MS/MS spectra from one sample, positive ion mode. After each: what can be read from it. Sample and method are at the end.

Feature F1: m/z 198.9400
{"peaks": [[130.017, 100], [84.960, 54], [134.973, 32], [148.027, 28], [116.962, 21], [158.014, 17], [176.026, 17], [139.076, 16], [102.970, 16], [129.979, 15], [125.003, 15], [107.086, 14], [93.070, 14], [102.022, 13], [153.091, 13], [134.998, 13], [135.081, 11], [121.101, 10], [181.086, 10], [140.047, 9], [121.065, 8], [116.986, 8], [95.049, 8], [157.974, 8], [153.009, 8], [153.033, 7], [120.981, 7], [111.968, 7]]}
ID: Unassigned. RT = 35 s

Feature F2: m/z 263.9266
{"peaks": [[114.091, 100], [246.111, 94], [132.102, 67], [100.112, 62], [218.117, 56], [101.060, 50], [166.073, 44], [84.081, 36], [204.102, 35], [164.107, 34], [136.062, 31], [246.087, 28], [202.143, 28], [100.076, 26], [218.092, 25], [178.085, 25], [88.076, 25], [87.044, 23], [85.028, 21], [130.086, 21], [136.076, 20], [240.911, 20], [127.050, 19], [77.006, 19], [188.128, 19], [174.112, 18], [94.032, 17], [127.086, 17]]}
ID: No annotation. RT = 39 s

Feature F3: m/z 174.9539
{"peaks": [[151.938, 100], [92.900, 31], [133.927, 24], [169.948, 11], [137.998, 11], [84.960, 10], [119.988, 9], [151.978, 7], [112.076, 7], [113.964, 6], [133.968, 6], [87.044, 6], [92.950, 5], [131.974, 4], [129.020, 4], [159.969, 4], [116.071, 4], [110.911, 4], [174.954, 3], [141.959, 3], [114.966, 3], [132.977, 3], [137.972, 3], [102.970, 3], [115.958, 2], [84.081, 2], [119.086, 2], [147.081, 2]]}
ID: Reads as inorganic or metal-containing ion. RT = 46 s

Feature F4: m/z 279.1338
{"peaks": [[279.136, 100, "C14H19N2O4+ (precursor)"], [116.071, 31, "C5H10NO2+"], [136.076, 30, "C8H10NO+"], [233.011, 28], [215.140, 25], [132.066, 23, "C5H10NO3+"], [149.024, 19, "C8H5O3+"], [120.081, 19, "C8H10N+"], [146.060, 15, "C9H8NO+"], [261.124, 13, "C14H17N2O3+ (H2O lost)"], [233.134, 9], [148.990, 9], [116.963, 8], [141.102, 7, "C7H13N2O+"], [207.031, 7], [193.016, 7], [169.134, 7], [87.044, 6, "C4H7O2+"], [134.974, 6], [84.081, 6, "C5H10N+"], [130.050, 5, "C5H8NO3+"], [261.086, 5], [144.066, 4, "C6H10NO3+"], [187.109, 4, "C8H15N2O3+ (C6H4O lost)"], [132.959, 4], [130.979, 4], [111.044, 3, "C6H7O2+"], [86.060, 3, "C4H8NO+"]]}
ID: Ion C14H19N2O4+, likely [M+H]+ of C14H18N2O4; structure open. Class: Carboxylic acids and derivatives. This scan alone may not settle the call. RT = 127 s.
Chance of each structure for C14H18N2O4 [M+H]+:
- tyrosyl-proline, NC(Cc1ccc(O)cc1)C(=O)N1CCCC1C(=O)O (0.22)
- none of these (0.78)

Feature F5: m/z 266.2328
{"peaks": [[102.128, 100, "C6H16N+"], [85.101, 11, "C6H13+"], [248.128, 3]]}
ID: Best ion formula, uncertain: C13H32NO4+. RT = 127 s

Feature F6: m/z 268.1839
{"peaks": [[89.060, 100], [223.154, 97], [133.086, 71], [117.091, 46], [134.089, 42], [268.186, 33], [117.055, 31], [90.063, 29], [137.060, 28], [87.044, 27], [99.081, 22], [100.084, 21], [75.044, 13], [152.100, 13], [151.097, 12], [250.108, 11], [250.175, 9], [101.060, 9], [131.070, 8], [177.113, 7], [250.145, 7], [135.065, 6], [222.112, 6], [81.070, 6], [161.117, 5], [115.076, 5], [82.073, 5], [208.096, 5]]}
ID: Ion C12H27O6+, likely [M+H]+ of C12H26O6; structure open. The selected precursor is its M+1 isotope peak. RT = 212 s

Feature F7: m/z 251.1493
{"peaks": [[117.055, 100, "C5H9O3+"], [146.060, 28], [174.055, 18], [88.040, 13], [94.065, 13], [158.045, 9], [192.066, 8], [130.050, 6], [148.076, 6], [176.071, 5], [233.168, 5], [233.118, 5], [135.065, 4, "C5H11O4+"], [145.101, 4], [101.060, 4], [120.045, 4], [191.107, 4], [205.122, 4], [99.081, 4], [187.112, 3], [81.070, 3], [117.091, 3], [233.044, 3], [205.084, 3], [159.117, 3], [177.091, 3], [150.055, 3], [233.093, 3]]}
ID: Ion C11H23O6+, likely [M+H]+ of C11H22O6; structure open. This scan alone may not settle the call. RT = 246 s

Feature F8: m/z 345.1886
{"peaks": [[177.089, 100], [163.073, 49], [207.099, 44], [239.126, 7, "C11H20NaO4+"], [345.186, 3, "C15H30NaO7+ (precursor)"], [253.141, 3], [269.136, 3]]}
ID: Ion C15H30NaO7+, likely [M+Na]+ of C15H30O7; structure open. Another ion of the same compound would help confirm this. RT = 352 s

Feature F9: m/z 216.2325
{"peaks": [[198.222, 100, "C13H28N+ (H2O lost)"], [216.233, 89, "C13H30NO+ (precursor)"], [100.076, 37], [115.076, 9], [83.086, 7, "C6H11+"], [198.186, 6], [132.102, 6], [97.101, 6, "C7H13+"], [126.091, 3], [181.123, 2], [111.117, 2]]}
ID: A weak lead: SPB 13:0;O, C13H29NO, [M+H]+. RT = 353 s

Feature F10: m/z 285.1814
{"peaks": [[144.066, 100, "C6H10NO3+"], [91.054, 65, "C7H7+"], [143.082, 32, "C6H11N2O2+"], [84.045, 29, "C4H6NO+"], [125.096, 21, "C8H13O+"], [217.123, 14], [243.114, 14], [161.093, 13], [87.044, 12, "C4H7O2+"], [235.133, 12], [105.070, 11, "C8H9+"], [189.128, 11, "C13H17O+ (CH8N2O3 lost)"], [83.061, 11, "C4H7N2+"], [97.101, 10, "C7H13+"], [171.117, 10, "C13H15+"], [142.123, 10, "C8H16NO+"], [81.070, 10, "C6H9+"], [95.086, 10, "C7H11+"], [107.086, 10, "C8H11+"], [249.149, 10], [119.086, 9, "C9H11+"], [147.117, 9, "C11H15+"], [133.102, 9], [121.101, 8, "C9H13+"], [123.081, 8, "C8H11O+"], [157.102, 8, "C12H13+"], [175.112, 8, "C12H15O+"], [93.070, 8, "C7H9+"]]}
ID: Ion C14H25N2O4+, likely [M+H]+ of C14H24N2O4; structure open. Class: Carboxylic acids and derivatives. This scan alone may not settle the call. RT = 368 s.
Chance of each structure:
- CCCCCC=CC(=O)NC(CCC(N)=O)C(=O)OC as [M+H]+ (in silico) (0.12)
- CCCCCC(O)CC(=O)NC(CCC(N)=O)C(=O)OC as [M+H-H2O]+ (in silico) (0.04)
- none of these (0.84)

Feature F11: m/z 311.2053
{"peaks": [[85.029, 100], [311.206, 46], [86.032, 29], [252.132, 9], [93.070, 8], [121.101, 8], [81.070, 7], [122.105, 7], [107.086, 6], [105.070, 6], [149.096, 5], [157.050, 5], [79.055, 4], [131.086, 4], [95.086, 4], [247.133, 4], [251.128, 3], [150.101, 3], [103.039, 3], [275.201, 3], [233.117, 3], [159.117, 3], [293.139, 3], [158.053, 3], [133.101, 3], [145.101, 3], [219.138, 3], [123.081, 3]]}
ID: Low-mass fragments fit 149.096 C10H13O+, 121.101 C9H13+, 107.086 C8H11+, 105.070 C8H9+, 93.070 C7H9+, 85.029 C4H5O2+, 81.070 C6H9+. RT = 376 s

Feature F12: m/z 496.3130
{"peaks": [[115.076, 100, "C6H11O2+"], [127.076, 27, "C7H11O2+"], [83.049, 25, "C5H7O+"], [97.065, 21, "C6H9O+"], [87.044, 9, "C4H7O2+"], [81.070, 7, "C6H9+"], [125.060, 7, "C7H9O2+"], [109.065, 6, "C7H9O+"], [143.071, 6, "C7H11O3+"], [141.091, 5, "C8H13O2+"], [185.118, 3], [131.071, 3], [95.086, 2], [99.044, 2], [79.055, 2], [424.328, 2], [137.060, 2], [87.081, 2], [123.081, 2], [201.113, 2], [133.086, 2]]}
ID: Best ion formula, uncertain: C23H46NO10+. RT = 392 s

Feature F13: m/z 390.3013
{"peaks": [[390.302, 100, "C24H40NO3+ (precursor)"], [355.264, 88, "C24H35O2+ (H2O + NH3 lost)"], [337.253, 69, "C24H33O+ (2 H2O + NH3 lost)"], [309.258, 64, "C23H33+ (CH7NO3 lost)"], [227.144, 37], [245.154, 35, "C16H21O2+"], [125.096, 24, "C8H13O+"], [215.180, 21, "C16H23+"], [147.117, 19, "C11H15+"], [95.086, 17, "C7H11+"], [81.070, 17, "C6H9+"], [107.086, 16, "C8H11+"], [109.101, 14, "C8H13+"], [135.081, 14, "C9H11O+"], [145.102, 14, "C11H13+"], [159.117, 14, "C12H15+"], [163.149, 13, "C12H19+"], [133.101, 13], [121.101, 12, "C9H13+"], [149.133, 12, "C11H17+"], [319.244, 12], [119.086, 12, "C9H11+"], [123.081, 12, "C8H11O+"], [199.148, 11, "C15H19+"], [105.070, 11, "C8H9+"], [248.093, 11], [161.133, 10, "C12H17+"], [93.070, 10, "C7H9+"]]}
ID: Best ion formula, uncertain: C24H40NO3+. Class: Steroids and steroid derivatives. RT = 402 s

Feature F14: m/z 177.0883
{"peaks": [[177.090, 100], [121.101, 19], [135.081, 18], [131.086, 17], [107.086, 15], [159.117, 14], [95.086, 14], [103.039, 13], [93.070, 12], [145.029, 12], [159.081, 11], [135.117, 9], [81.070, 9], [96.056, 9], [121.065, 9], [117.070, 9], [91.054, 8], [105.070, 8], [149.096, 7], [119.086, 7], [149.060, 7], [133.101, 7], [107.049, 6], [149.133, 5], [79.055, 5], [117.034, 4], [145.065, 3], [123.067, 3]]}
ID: Low-mass fragments fit 135.081 C9H11O+, 123.067 C5H7N4+, 121.101 C9H13+, 121.065 C8H9O+, 107.086 C8H11+, 107.049 C7H7O+, 105.070 C8H9+, 103.039 C4H7O3+, 96.056 C4H6N3+, 95.086 C7H11+, 93.070 C7H9+, 81.070 C6H9+, 79.055 C6H7+. RT = 420 s

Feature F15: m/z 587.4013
{"peaks": [[89.060, 100, "C4H9O2+"], [133.086, 58], [103.076, 28, "C5H11O2+"], [159.139, 18, "C9H19O2+"], [87.044, 16, "C4H7O2+"], [261.160, 14], [115.112, 13, "C7H15O+"], [177.114, 13], [117.091, 12, "C6H13O2+"], [327.134, 8], [95.086, 7, "C7H11+"], [119.086, 7, "C9H11+"], [109.102, 6, "C8H13+"], [131.071, 5, "C6H11O3+"], [131.107, 5, "C7H15O2+"], [107.086, 5, "C8H11+"], [145.102, 5, "C11H13+"], [81.070, 5, "C6H9+"], [115.076, 5, "C6H11O2+"], [103.039, 5, "C4H7O3+"], [99.044, 5, "C5H7O2+"], [129.092, 5, "C7H13O2+"], [105.070, 4, "C8H9+"], [127.075, 4, "C7H11O2+"], [107.070, 4, "C4H11O3+"], [131.086, 4, "C10H11+"], [159.118, 4, "C12H15+"], [109.065, 4]]}
ID: Ion C28H59O12+, likely [M+H]+ of C28H58O12; structure open. Class: Organooxygen compounds. RT = 465 s

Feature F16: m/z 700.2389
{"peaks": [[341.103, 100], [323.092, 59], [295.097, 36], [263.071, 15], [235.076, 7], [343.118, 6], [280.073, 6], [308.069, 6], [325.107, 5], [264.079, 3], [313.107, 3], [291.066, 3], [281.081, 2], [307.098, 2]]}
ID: Formula candidates: C38H38NO12+ 0.30. RT = 506 s

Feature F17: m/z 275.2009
{"peaks": [[275.201, 100, "C18H27O2+ (precursor)"], [257.154, 71], [95.086, 55, "C7H11+"], [81.070, 42, "C6H9+"], [229.159, 41, "C16H21O+ (C2H6O lost)"], [257.118, 40], [109.101, 39, "C8H13+"], [133.101, 37], [257.190, 37, "C18H25O+ (H2O lost)"], [119.086, 36, "C9H11+"], [147.117, 35, "C11H15+"], [197.190, 35], [159.117, 29, "C12H15+"], [105.070, 29, "C8H9+"], [145.101, 28, "C11H13+"], [215.144, 28, "C15H19O+ (C3H8O lost)"], [121.101, 26, "C9H13+"], [107.086, 25, "C8H11+"], [215.179, 24, "C16H23+ (C2H4O2 lost)"], [173.133, 24, "C13H17+"], [201.128, 23, "C14H17O+ (C4H10O lost)"], [93.070, 22, "C7H9+"], [229.195, 22, "C17H25+ (CH2O2 lost)"], [131.086, 22, "C10H11+"], [123.117, 21, "C9H15+"], [189.164, 21, "C14H21+ (C4H6O2 lost)"], [201.164, 21, "C15H21+ (C3H6O2 lost)"], [98.024, 17]]}
ID: The ion is C18H27O2+. RT = 586 s

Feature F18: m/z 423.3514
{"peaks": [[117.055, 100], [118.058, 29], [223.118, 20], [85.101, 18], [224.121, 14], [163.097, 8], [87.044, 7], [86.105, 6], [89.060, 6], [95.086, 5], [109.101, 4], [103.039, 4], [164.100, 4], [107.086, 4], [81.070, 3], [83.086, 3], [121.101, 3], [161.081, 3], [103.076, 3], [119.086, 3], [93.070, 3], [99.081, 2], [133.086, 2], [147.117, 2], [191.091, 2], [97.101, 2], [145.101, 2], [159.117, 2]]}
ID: Tentatively methyl 2-[2-[2-(2-tridecoxyethoxy)ethoxy]ethoxy]acetate, CCCCCCCCCCCCCOCCOCCOCCOCC(=O)OC or a related isomer (C22H44O6, [M+NH4]+). The selected precursor is its M+1 isotope peak. RT = 669 s

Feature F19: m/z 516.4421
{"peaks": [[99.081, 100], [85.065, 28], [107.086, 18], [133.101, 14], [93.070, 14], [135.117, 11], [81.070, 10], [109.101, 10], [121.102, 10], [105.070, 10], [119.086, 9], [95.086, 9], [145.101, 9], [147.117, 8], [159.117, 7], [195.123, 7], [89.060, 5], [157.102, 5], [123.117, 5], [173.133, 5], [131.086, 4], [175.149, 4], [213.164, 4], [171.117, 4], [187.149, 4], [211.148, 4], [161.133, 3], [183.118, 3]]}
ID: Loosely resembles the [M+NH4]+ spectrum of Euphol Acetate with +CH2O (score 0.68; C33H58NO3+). Formula candidates: C33H58NO3+ 0.87. If right, neutral C33H57NO3, [M+H]+. Assuming C33H58NO3+: assigned ions: 173.133 C13H17+, 159.117 C12H15+, 157.102 C12H13+, 147.117 C11H15+, 145.101 C11H13+, 135.117 C10H15+, 131.086 C10H11+, 123.117 C9H15+, 121.102 C9H13+, 119.086 C9H11+, 109.101 C8H13+, 107.086 C8H11+, 105.070 C8H9+, 99.081 C6H11O+, 95.086 C7H11+, 93.070 C7H9+, 85.065 C5H9O+, 81.070 C6H9+. RT = 743 s

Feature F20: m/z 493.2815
{"peaks": [[413.324, 100, "C22H46NaO5+ (SO3 lost)"], [312.298, 35], [311.295, 12, "C20H39O2+"]]}
ID: Ion C22H46NaO8S+, likely [M+Na]+ of C22H46O8S; structure open. RT = 748 s

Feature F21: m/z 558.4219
{"peaks": [[117.091, 100, "C6H13O2+"], [175.133, 51, "C9H19O3+"], [265.062, 50], [517.345, 40], [391.202, 23], [89.060, 21, "C4H9O2+"], [133.086, 19], [115.076, 18, "C6H11O2+"], [233.175, 15, "C12H25O4+"], [85.101, 10, "C6H13+"], [95.086, 9, "C7H11+"], [81.070, 9, "C6H9+"], [97.065, 8, "C6H9O+"], [239.150, 8], [109.102, 7, "C8H13+"], [99.080, 7, "C6H11O+"], [435.366, 7], [175.148, 7, "C13H19+"], [97.101, 7, "C7H13+"], [101.096, 6, "C6H13O+"], [117.055, 6, "C5H9O3+"], [123.117, 6, "C9H15+"], [157.123, 6, "C9H17O2+"], [251.187, 6, "C12H27O5+"], [498.334, 5], [119.086, 5, "C9H11+"], [492.113, 5], [93.070, 5, "C7H9+"]]}
ID: Best ion formula, uncertain: C27H60NO10+. RT = 777 s

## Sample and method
Source given for the study: environmental samples
Instrument: Q Exactive
Study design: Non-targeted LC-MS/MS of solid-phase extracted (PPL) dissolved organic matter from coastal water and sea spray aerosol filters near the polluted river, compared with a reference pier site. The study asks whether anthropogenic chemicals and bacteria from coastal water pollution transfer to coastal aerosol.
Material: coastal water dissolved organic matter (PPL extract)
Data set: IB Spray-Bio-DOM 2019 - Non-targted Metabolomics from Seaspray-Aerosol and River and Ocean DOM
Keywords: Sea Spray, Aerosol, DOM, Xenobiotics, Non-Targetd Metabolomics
